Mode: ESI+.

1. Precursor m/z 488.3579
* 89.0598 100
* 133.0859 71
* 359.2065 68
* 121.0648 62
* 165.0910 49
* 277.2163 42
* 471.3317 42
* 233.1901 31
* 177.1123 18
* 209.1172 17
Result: [M+NH4]+ of C26H46O7, probably CC(C)(C)CC(C)(C)c1ccc(OCCOCCOCCOCCOCCOCCO)cc1. Class: Benzene and substituted derivatives. Elutes at 360 s.
Assigned peaks: 121.0648 C8H9O+; 165.0910 C10H13O2+; 209.1172 C12H17O3+; 233.1901 C16H25O+ (piece *CCOc1ccc(C(C)(C)CC(C)(C)C)cc1); 359.2065 C18H31O7+ (piece *c1ccc(OCCOCCOCCOCCOCCOCCO)cc1); 471.3317 C26H47O7+ (NH3 lost)
Candidates for C26H46O7 [M+NH4]+, with the chance of each: CC(C)(C)CC(C)(C)c1ccc(OCCOCCOCCOCCOCCOCCO)cc1, p=78%; something else, p=22%

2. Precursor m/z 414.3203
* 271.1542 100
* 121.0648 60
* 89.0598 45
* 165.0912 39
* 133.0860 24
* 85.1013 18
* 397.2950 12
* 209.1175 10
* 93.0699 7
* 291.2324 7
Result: Likely formula C23H40O5 ([M+NH4]+, ion C23H44NO5+). Elutes at 371 s.
Assigned peaks: 85.1013 C6H13+; 93.0699 C7H9+; 121.0648 C8H9O+; 165.0912 C10H13O2+; 209.1175 C12H17O3+; 271.1542 C14H23O5+; 397.2950 C23H41O5+ (NH3 lost)
Candidates for C23H40O5 [M+NH4]+, with the chance of each: CCCCCCC(C)(C)c1ccc(OCCOCCOCCOCCO)cc1, p=30%; something else, p=70%

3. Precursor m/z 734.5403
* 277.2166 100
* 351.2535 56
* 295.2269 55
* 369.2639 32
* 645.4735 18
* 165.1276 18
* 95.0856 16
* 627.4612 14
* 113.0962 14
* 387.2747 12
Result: Tentative formulas, best first: C39H76NO11+ 0.72. Under C39H76NO11+: fragment formulas: 645.4735 C39H65O7+, 387.2747 C21H39O6+, 369.2639 C21H37O5+, 351.2535 C21H35O4+, 295.2269 C18H31O3+, 277.2166 C18H29O2+, 165.1276 C11H17O+, 113.0962 C7H13O+, 95.0856 C7H11+. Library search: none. Elutes at 349 s.

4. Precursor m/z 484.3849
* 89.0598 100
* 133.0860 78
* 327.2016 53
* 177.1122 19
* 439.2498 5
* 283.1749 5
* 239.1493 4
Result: [M+NH4]+ of C24H50O8; a weak lead is CCCCCCCCCCOCCOCCOCCOCCOCCOCCOCCO or something close to it. Class: Organooxygen compounds. Elutes at 358 s.
Assigned peaks: 89.0598 C4H9O2+; 177.1122 C8H17O4+; 239.1493 C10H23O6+; 283.1749 C12H27O7+; 327.2016 C14H31O8+
Candidates for C24H50O8 [M+NH4]+, with the chance of each: CCCCCCCCCCOCCOCCOCCOCCOCCOCCOCCO, p=63%; something else, p=37%

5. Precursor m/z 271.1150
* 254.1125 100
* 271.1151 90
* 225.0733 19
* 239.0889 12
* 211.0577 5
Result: Mass differences fit CH4O to 239.0889, C2H6O to 225.0733. Tentative formulas, best first: C17H19OS+ 0.75; C11H20NaO6+ 0.09. Under C17H19OS+: fragment formulas: 239.0889 C16H15S+, 225.0733 C15H13S+, 211.0577 C14H11S+. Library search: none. Elutes at 354 s.

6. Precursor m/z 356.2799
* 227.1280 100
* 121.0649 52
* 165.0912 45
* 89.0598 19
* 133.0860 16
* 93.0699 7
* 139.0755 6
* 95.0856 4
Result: [M+NH4]+ of C20H34O4; best candidate, uncertain: CC(C)(C)CC(C)(C)c1ccc(OCCOCCOCCO)cc1. Elutes at 362 s.
Assigned peaks: 93.0699 C7H9+; 95.0856 C7H11+; 121.0649 C8H9O+; 139.0755 C8H11O2+; 165.0912 C10H13O2+; 227.1280 C12H19O4+
Candidates for C20H34O4 [M+NH4]+, with the chance of each: CC(C)(C)CC(C)(C)c1ccc(OCCOCCOCCO)cc1, p=63%; CCCCCC(C)(C)c1ccc(OCCOCCOCCO)cc1, p=6%; something else, p=31%

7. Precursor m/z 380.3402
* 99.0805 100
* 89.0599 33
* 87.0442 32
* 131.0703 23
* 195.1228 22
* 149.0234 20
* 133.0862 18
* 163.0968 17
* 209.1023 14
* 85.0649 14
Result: Small ions: 131.0703 C6H11O3+, 99.0805 C6H11O+, 89.0599 C4H9O2+, 87.0442 C4H7O2+, 85.0649 C5H9O+. Commonly read as 89.0599 (polyethylene glycol unit), though other structures fit. Formula: undetermined. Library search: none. Elutes at 366 s.

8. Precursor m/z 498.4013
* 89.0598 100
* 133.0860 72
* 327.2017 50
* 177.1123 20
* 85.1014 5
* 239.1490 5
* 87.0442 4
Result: [M+NH4]+ of C25H52O8; a weak lead is CCCCCCCCCCCOCCOCCOCCOCCOCCOCCOCCO or something close to it. Elutes at 368 s.
Assigned peaks: 85.1014 C6H13+; 87.0442 C4H7O2+; 89.0598 C4H9O2+; 177.1123 C8H17O4+; 239.1490 C10H23O6+; 327.2017 C14H31O8+
Candidates for C25H52O8 [M+NH4]+, with the chance of each: CCCCCCCCCCCOCCOCCOCCOCCOCCOCCOCCO, p=54%; something else, p=46%

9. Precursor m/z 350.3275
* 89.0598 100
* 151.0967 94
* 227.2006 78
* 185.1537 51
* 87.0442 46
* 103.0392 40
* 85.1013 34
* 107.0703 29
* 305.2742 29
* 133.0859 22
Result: [M+NH4]+ of C19H40O4; a weak lead is 2-[2-(2-tridecoxyethoxy)ethoxy]ethanol, CCCCCCCCCCCCCOCCOCCOCCO or something close to it. Elutes at 370 s.
Assigned peaks: 85.1013 C6H13+; 87.0442 C4H7O2+; 103.0392 C4H7O3+; 107.0703 C4H11O3+; 151.0967 C6H15O4+; 185.1537 C11H21O2+
Candidates for C19H40O4 [M+NH4]+, with the chance of each: 2-[2-(2-tridecoxyethoxy)ethoxy]ethanol, CCCCCCCCCCCCCOCCOCCOCCO, p=36%; something else, p=64%

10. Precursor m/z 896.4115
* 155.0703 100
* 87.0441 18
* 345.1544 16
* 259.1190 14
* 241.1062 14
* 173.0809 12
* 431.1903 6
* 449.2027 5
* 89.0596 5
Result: [M+NH4]+ of C40H62O21, probably CC(O)CC(=O)OC(C)CC(=O)OC(C)CC(=O)OC(C)CC(=O)OC(C)CC(=O)OC(C)CC(=O)OC(C)CC(=O)OC(C)CC(=O)OC(C)CC(=O)OC(C)CC(=O)O. Elutes at 339 s.
Assigned peaks: 87.0441 C4H7O2+; 89.0596 C4H9O2+; 155.0703 C8H11O3+; 173.0809 C8H13O4+; 241.1062 C12H17O5+; 259.1190 C12H19O6+; 345.1544 C16H25O8+; 431.1903 C20H31O10+; 449.2027 C20H33O11+
Candidates for C40H62O21 [M+NH4]+, with the chance of each: CC(O)CC(=O)OC(C)CC(=O)OC(C)CC(=O)OC(C)CC(=O)OC(C)CC(=O)OC(C)CC(=O)OC(C)CC(=O)OC(C)CC(=O)OC(C)CC(=O)OC(C)CC(=O)O, p=70%; something else, p=30%

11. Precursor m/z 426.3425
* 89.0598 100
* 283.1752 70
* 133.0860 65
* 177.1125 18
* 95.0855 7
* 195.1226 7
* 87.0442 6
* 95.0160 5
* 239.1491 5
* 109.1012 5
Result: Likely formula C21H44O7 ([M+NH4]+, ion C21H48NO7+). Elutes at 349 s.
Assigned peaks: 87.0442 C4H7O2+; 89.0598 C4H9O2+; 95.0855 C7H11+; 109.1012 C8H13+; 177.1125 C8H17O4+; 195.1226 C8H19O5+; 239.1491 C10H23O6+; 283.1752 C12H27O7+
Candidates for C21H44O7 [M+NH4]+, with the chance of each: CCCCCCC(CC)OCCOCCOCCOCCOCCOCCO, p=7%; CCCCCCCC(C)OCCOCCOCCOCCOCCOCCO (in silico), p=6%; CCCCCCCCCOCCOCCOCCOCCOCCOCCO, p=5%; CCCCC(CCCC)OCCOCCOCCOCCOCCOCCO (in silico), p=4%; CCCCCC(CCC)OCCOCCOCCOCCOCCOCCO, p=3%; something else, p=75%

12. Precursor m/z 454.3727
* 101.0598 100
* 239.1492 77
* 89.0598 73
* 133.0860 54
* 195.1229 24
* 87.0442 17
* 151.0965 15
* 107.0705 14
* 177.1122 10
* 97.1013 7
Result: [M+NH4]+ of C23H48O7; a weak lead is CCCCCCCCCCCOCCOCCOCCOCCOCCOCCO or something close to it. Elutes at 339 s.
Assigned peaks: 87.0442 C4H7O2+; 89.0598 C4H9O2+; 97.1013 C7H13+; 101.0598 C5H9O2+; 107.0705 C4H11O3+; 151.0965 C6H15O4+; 177.1122 C8H17O4+; 195.1229 C8H19O5+; 239.1492 C10H23O6+

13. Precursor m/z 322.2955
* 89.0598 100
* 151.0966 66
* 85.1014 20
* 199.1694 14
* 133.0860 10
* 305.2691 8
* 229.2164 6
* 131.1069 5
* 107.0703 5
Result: [M+NH4]+ of C17H36O4; a weak lead is 2-[2-(2-undecoxyethoxy)ethoxy]ethanol, CCCCCCCCCCCOCCOCCOCCO or something close to it. Class: Organooxygen compounds. Elutes at 369 s.
Assigned peaks: 85.1014 C6H13+; 107.0703 C4H11O3+; 131.1069 C7H15O2+; 151.0966 C6H15O4+; 229.2164 C14H29O2+ (C3H11NO2 lost); 305.2691 C17H37O4+ (NH3 lost)
Candidates for C17H36O4 [M+NH4]+, with the chance of each: 2-[2-(2-undecoxyethoxy)ethoxy]ethanol, CCCCCCCCCCCOCCOCCOCCO, p=68%; 2-[2-[2-(9-methyldecoxy)ethoxy]ethoxy]ethanol, CC(C)CCCCCCCCOCCOCCOCCO, p=7%; something else, p=25%

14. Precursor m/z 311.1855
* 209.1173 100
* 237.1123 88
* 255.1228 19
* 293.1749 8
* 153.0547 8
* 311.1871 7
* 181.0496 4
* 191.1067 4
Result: Ion formula probably C17H27O5+. Elutes at 332 s.
Assigned peaks: 153.0547 C8H9O3+; 181.0496 C9H9O4+; 191.1067 C12H15O2+; 209.1173 C12H17O3+; 237.1123 C13H17O4+ (C4H10O lost); 255.1228 C13H19O5+ (C4H8 lost); 293.1749 C17H25O4+ (H2O lost); 311.1871 C17H27O5+ precursor

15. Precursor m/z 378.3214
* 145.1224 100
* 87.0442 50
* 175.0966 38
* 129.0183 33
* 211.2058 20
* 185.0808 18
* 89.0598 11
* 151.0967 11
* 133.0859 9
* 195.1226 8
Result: Likely formula C20H40O5 ([M+NH4]+, ion C20H44NO5+). Elutes at 366 s.
Assigned peaks: 87.0442 C4H7O2+; 145.1224 C8H17O2+; 151.0967 C6H15O4+; 175.0966 C8H15O4+; 195.1226 C8H19O5+

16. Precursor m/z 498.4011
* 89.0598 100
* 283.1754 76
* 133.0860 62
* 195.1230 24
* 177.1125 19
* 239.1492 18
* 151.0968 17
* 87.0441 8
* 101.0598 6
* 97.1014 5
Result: Ion formula probably C25H56NO8+. Elutes at 338 s.
Assigned peaks: 87.0441 C4H7O2+; 89.0598 C4H9O2+; 97.1014 C7H13+; 101.0598 C5H9O2+; 151.0968 C6H15O4+; 177.1125 C8H17O4+; 195.1230 C8H19O5+; 239.1492 C10H23O6+; 283.1754 C12H27O7+
Candidates for C25H52O8 [M+NH4]+, with the chance of each: OCCCCCCCCCCCCCOCCOCCOCCOCCOCCOCCO (in silico), p=9%; CCCCCCCCCCCC(O)COCCOCCOCCOCCOCCOCCO (in silico), p=3%; something else, p=88%

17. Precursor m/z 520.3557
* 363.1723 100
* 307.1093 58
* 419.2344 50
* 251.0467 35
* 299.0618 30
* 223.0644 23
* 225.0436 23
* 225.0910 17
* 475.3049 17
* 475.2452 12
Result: [M+NH4]+ of C30H47O4P; best candidate, uncertain: bis(2,4-ditert-butylphenyl) ethyl phosphate, CCOP(=O)(Oc1ccc(C(C)(C)C)cc1C(C)(C)C)Oc1ccc(C(C)(C)C)cc1C(C)(C)C. A better scan would help confirm this. Elutes at 365 s.
Assigned peaks: 251.0467 C12H12O4P+; 307.1093 C16H20O4P+; 363.1723 C20H28O4P+; 419.2344 C24H36O4P+
Candidates for C30H47O4P [M+NH4]+, with the chance of each: bis(2,4-ditert-butylphenyl) ethyl phosphate, CCOP(=O)(Oc1ccc(C(C)(C)C)cc1C(C)(C)C)Oc1ccc(C(C)(C)C)cc1C(C)(C)C, p=68%; something else, p=32%

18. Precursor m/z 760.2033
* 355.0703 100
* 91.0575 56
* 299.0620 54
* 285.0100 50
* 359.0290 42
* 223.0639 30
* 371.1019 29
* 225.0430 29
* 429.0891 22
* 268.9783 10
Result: Reads as siloxane background ion. Elutes at 367 s.

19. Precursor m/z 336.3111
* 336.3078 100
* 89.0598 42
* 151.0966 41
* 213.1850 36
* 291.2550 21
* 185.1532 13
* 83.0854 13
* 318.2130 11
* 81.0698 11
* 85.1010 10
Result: Small ions: 89.0598 C4H9O2+, 85.1010 C6H13+, 83.0854 C6H11+, 81.0698 C6H9+. Commonly read as 89.0598 (polyethylene glycol unit), though other structures fit. Formula: undetermined. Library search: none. Elutes at 358 s.

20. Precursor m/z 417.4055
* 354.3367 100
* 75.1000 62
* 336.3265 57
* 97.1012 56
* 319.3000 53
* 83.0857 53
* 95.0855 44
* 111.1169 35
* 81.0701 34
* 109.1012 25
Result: Small ions: 111.1169 C8H15+, 109.1012 C8H13+, 97.1012 C7H13+, 95.0855 C7H11+, 83.0857 C6H11+, 81.0701 C6H9+. Formula: undetermined. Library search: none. Elutes at 360 s.

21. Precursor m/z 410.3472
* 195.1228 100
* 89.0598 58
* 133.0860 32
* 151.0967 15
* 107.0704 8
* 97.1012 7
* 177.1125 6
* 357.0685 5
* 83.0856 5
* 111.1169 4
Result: Likely formula C21H44O6 ([M+NH4]+, ion C21H48NO6+). Elutes at 339 s.
Assigned peaks: 83.0856 C6H11+; 97.1012 C7H13+; 107.0704 C4H11O3+; 111.1169 C8H15+; 151.0967 C6H15O4+; 195.1228 C8H19O5+

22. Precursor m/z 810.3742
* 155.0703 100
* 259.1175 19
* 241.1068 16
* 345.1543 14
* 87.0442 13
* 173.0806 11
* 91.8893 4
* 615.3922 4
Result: [M+NH4]+ of C36H56O19, probably CC(O)CC(=O)OC(C)CC(=O)OC(C)CC(=O)OC(C)CC(=O)OC(C)CC(=O)OC(C)CC(=O)OC(C)CC(=O)OC(C)CC(=O)OC(C)CC(=O)O. Class: Carboxylic acids and derivatives. Elutes at 335 s.
Assigned peaks: 87.0442 C4H7O2+; 155.0703 C8H11O3+; 173.0806 C8H13O4+; 241.1068 C12H17O5+; 259.1175 C12H19O6+; 345.1543 C16H25O8+
Candidates for C36H56O19 [M+NH4]+, with the chance of each: CC(O)CC(=O)OC(C)CC(=O)OC(C)CC(=O)OC(C)CC(=O)OC(C)CC(=O)OC(C)CC(=O)OC(C)CC(=O)OC(C)CC(=O)OC(C)CC(=O)O, p=74%; something else, p=26%

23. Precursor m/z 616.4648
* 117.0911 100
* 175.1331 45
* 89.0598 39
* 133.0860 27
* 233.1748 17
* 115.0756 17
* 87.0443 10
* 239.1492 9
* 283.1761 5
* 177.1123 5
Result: Likely PPG (10), CC(O)COC(C)COC(C)COC(C)COC(C)COC(C)COC(C)COC(C)COC(C)COC(C)CO or a close isomer (C30H62O11, [M+NH4]+). Elutes at 330 s.
Assigned peaks: 87.0443 C4H7O2+; 89.0598 C4H9O2+; 115.0756 C6H11O2+; 117.0911 C6H13O2+; 175.1331 C9H19O3+; 177.1123 C8H17O4+; 233.1748 C12H25O4+; 239.1492 C10H23O6+; 283.1761 C12H27O7+
Candidates for C30H62O11 [M+NH4]+, with the chance of each: PPG (10), CC(O)COC(C)COC(C)COC(C)COC(C)COC(C)COC(C)COC(C)COC(C)COC(C)CO, p=47%; CC(O)COC(C)COC(C)COC(C)COC(C)COCC(C)OCC(C)OCC(C)OCC(C)OCC(C)O, p=5%; something else, p=48%

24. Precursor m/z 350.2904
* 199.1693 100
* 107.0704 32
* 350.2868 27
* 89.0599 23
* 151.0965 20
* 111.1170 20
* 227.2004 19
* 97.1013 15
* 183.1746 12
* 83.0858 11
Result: Likely formula C18H36O5 ([M+NH4]+, ion C18H40NO5+). Elutes at 342 s.
Assigned peaks: 83.0858 C6H11+; 97.1013 C7H13+; 107.0704 C4H11O3+; 111.1170 C8H15+; 151.0965 C6H15O4+; 183.1746 C12H23O+; 350.2868 C18H40NO5+ precursor
Candidates for C18H36O5 [M+NH4]+, with the chance of each: 2-[2-(2-hydroxyethoxy)ethoxy]ethyl dodecanoate, CCCCCCCCCCCC(=O)OCCOCCOCCO, p=18%; 2-[2-(2-ethoxyethoxy)ethoxy]ethyl decanoate, CCCCCCCCCC(=O)OCCOCCOCCOCC, p=3%; something else, p=79%

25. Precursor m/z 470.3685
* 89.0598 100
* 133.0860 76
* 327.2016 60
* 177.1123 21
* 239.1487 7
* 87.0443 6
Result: [M+NH4]+ of C23H48O8; best candidate, uncertain: CCCCCCCCCOCCOCCOCCOCCOCCOCCOCCO. Class: Organooxygen compounds. Elutes at 349 s.
Assigned peaks: 87.0443 C4H7O2+; 89.0598 C4H9O2+; 177.1123 C8H17O4+; 239.1487 C10H23O6+; 327.2016 C14H31O8+
Candidates for C23H48O8 [M+NH4]+, with the chance of each: CCCCCCCCCOCCOCCOCCOCCOCCOCCOCCO, p=60%; something else, p=40%

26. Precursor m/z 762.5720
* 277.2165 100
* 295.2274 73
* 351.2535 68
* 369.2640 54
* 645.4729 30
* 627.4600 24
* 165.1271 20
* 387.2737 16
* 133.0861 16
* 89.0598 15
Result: Small ions: 89.0598 C4H9O2+. Commonly read as 89.0598 (polyethylene glycol unit), though other structures fit. Formula: undetermined. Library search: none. Elutes at 350 s.

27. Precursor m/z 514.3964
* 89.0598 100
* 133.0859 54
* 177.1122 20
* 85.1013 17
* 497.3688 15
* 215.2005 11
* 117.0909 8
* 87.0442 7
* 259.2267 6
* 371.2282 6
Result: [M+NH4]+ of C25H52O9; best candidate, uncertain: CCCCCCCCCOCCOCCOCCOCCOCCOCCOCCOCCO. Class: Organooxygen compounds. Elutes at 351 s.
Assigned peaks: 85.1013 C6H13+; 87.0442 C4H7O2+; 89.0598 C4H9O2+; 117.0909 C6H13O2+; 177.1122 C8H17O4+; 215.2005 C13H27O2+; 259.2267 C15H31O3+; 371.2282 C16H35O9+; 497.3688 C25H53O9+ (NH3 lost)
Candidates for C25H52O9 [M+NH4]+, with the chance of each: CCCCCCCCCOCCOCCOCCOCCOCCOCCOCCOCCO, p=65%; something else, p=35%

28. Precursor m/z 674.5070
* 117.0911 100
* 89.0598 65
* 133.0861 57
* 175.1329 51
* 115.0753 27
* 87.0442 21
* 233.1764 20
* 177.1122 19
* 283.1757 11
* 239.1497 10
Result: [M+NH4]+ of C33H68O12; a weak lead is PPG (11), CC(O)COC(C)COC(C)COC(C)COC(C)COC(C)COC(C)COC(C)COC(C)COC(C)COC(C)CO or something close to it. A better scan would help confirm this. Elutes at 339 s.
Assigned peaks: 87.0442 C4H7O2+; 89.0598 C4H9O2+; 115.0753 C6H11O2+; 117.0911 C6H13O2+; 175.1329 C9H19O3+; 177.1122 C8H17O4+; 239.1497 C10H23O6+; 283.1757 C12H27O7+
Candidates for C33H68O12 [M+NH4]+, with the chance of each: PPG (11), CC(O)COC(C)COC(C)COC(C)COC(C)COC(C)COC(C)COC(C)COC(C)COC(C)COC(C)CO, p=43%; something else, p=57%

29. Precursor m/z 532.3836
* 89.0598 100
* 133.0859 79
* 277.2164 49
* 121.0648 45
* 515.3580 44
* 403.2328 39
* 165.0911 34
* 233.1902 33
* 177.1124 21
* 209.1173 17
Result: [M+NH4]+ of C28H50O8, probably CC(C)(C)CC(C)(C)c1ccc(OCCOCCOCCOCCOCCOCCOCCO)cc1. Class: Benzene and substituted derivatives. Elutes at 361 s.
Assigned peaks: 121.0648 C8H9O+; 165.0911 C10H13O2+; 209.1173 C12H17O3+; 233.1902 C16H25O+ (piece *CCOc1ccc(C(C)(C)CC(C)(C)C)cc1); 277.2164 C18H29O2+ (piece *CCOCCOc1ccc(C(C)(C)CC(C)(C)C)cc1); 403.2328 C20H35O8+ (piece *c1ccc(OCCOCCOCCOCCOCCOCCOCCO)cc1); 515.3580 C28H51O8+ (NH3 lost)
Candidates for C28H50O8 [M+NH4]+, with the chance of each: CC(C)(C)CC(C)(C)c1ccc(OCCOCCOCCOCCOCCOCCOCCO)cc1, p=74%; something else, p=26%

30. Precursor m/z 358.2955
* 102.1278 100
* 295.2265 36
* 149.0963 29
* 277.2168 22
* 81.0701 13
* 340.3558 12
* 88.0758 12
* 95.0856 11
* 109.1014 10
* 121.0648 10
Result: Ion formula probably C20H40NO4+. Elutes at 344 s.
Assigned peaks: 81.0701 C6H9+; 88.0758 C4H10NO+; 95.0856 C7H11+; 102.1278 C6H16N+; 109.1014 C8H13+; 121.0648 C8H9O+; 149.0963 C10H13O+; 277.2168 C18H29O2+ (C2H11NO2 lost); 295.2265 C18H31O3+ (C2H9NO lost)

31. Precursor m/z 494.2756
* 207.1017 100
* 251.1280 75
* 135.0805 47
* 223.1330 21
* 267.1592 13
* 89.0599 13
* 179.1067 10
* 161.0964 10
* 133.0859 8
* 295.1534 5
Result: Ion formula probably C26H40NO8+. Elutes at 333 s.
Assigned peaks: 89.0599 C4H9O2+; 135.0805 C9H11O+; 161.0964 C11H13O+; 179.1067 C11H15O2+; 207.1017 C12H15O3+; 223.1330 C13H19O3+; 251.1280 C14H19O4+; 267.1592 C15H23O4+; 295.1534 C16H23O5+

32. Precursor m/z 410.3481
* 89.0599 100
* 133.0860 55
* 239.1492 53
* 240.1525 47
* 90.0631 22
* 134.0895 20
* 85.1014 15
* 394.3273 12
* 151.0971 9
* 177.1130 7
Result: [M+NH4]+ of C21H44O6; a weak lead is 2-[2-[2-[2-(2-undecoxyethoxy)ethoxy]ethoxy]ethoxy]ethanol, CCCCCCCCCCCOCCOCCOCCOCCOCCO or something close to it. Class: Organooxygen compounds. Elutes at 369 s.
Assigned peaks: 85.1014 C6H13+; 151.0971 C6H15O4+; 239.1492 C10H23O6+
Candidates for C21H44O6 [M+NH4]+, with the chance of each: 2-[2-[2-[2-(2-undecoxyethoxy)ethoxy]ethoxy]ethoxy]ethanol, CCCCCCCCCCCOCCOCCOCCOCCOCCO, p=59%; CC(C)CCCCCCCCOCCOCCOCCOCCOCCO, p=5%; something else, p=36%

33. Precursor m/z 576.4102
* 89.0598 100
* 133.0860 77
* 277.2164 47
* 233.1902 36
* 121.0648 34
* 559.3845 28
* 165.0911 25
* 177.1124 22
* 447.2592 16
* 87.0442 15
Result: [M+NH4]+ of C30H54O9; best candidate, uncertain: Anapoe-X-114, CC(C)(C)CC(C)(C)c1ccc(OCCOCCOCCOCCOCCOCCOCCOCCO)cc1. Elutes at 360 s.
Assigned peaks: 87.0442 C4H7O2+; 89.0598 C4H9O2+; 121.0648 C8H9O+; 165.0911 C10H13O2+; 177.1124 C8H17O4+; 233.1902 C16H25O+; 277.2164 C18H29O2+; 447.2592 C22H39O9+; 559.3845 C30H55O9+ (NH3 lost)
Candidates for C30H54O9 [M+NH4]+, with the chance of each: Anapoe-X-114, CC(C)(C)CC(C)(C)c1ccc(OCCOCCOCCOCCOCCOCCOCCOCCO)cc1, p=53%; CCCCCCCCc1ccc(OCCOCCOCCOCCOCCOCCOCCOCCO)cc1, p=11%; something else, p=36%

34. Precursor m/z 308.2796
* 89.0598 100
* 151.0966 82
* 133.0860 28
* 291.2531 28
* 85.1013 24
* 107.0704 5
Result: [M+NH4]+ of C16H34O4; a weak lead is 2-[2-(2-decoxyethoxy)ethoxy]ethanol, CCCCCCCCCCOCCOCCOCCO or something close to it. Class: Organooxygen compounds. Elutes at 363 s.
Assigned peaks: 85.1013 C6H13+; 107.0704 C4H11O3+; 151.0966 C6H15O4+; 291.2531 C16H35O4+ (NH3 lost)
Candidates for C16H34O4 [M+NH4]+, with the chance of each: 2-[2-(2-decoxyethoxy)ethoxy]ethanol, CCCCCCCCCCOCCOCCOCCO, p=56%; 2-[2-[2-(8-methylnonoxy)ethoxy]ethoxy]ethanol, CC(C)CCCCCCCOCCOCCOCCO, p=11%; something else, p=33%

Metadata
MS platform: Q Exactive
Study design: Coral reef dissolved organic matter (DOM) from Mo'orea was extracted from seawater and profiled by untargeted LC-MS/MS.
Run type: blank
Method: Q Exactive LC-MS/MS, PPL extract
Study: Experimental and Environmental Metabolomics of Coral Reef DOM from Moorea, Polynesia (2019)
